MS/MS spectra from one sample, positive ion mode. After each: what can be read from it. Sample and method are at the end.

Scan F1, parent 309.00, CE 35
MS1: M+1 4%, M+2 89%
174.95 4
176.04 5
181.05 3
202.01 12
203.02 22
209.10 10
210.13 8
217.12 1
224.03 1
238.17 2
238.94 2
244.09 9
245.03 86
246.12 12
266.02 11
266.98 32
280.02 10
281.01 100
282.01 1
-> Likely inorganic or metal-containing ion. This scan alone may not settle the call. Estimated probability 0.78. RT = 56.1 min

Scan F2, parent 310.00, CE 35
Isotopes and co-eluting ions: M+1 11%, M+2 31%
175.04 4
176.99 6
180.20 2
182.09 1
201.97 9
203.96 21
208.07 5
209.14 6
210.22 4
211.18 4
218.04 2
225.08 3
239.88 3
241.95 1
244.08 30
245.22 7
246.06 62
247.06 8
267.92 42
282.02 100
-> Likely inorganic or metal-containing ion. This scan alone may not settle the call. Estimated probability 0.78. RT = 56.1 min

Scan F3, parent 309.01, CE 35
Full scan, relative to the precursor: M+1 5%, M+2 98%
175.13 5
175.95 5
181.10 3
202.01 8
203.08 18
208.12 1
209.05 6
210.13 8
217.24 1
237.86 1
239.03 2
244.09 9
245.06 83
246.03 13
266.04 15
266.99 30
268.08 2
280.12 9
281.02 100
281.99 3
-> Likely inorganic or metal-containing ion. This scan alone may not settle the call. Estimated probability 0.78. RT = 56.1 min

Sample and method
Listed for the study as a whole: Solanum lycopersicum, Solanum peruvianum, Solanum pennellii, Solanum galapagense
Instrument: LTQ-FT (Thermo Fisher Scientific)
Sample: organism: Solanum pimpinellifolium; cultivar: LA1589; tissue: fruit
Data set: Comparison of fruit metabolites among tomato varieties 2
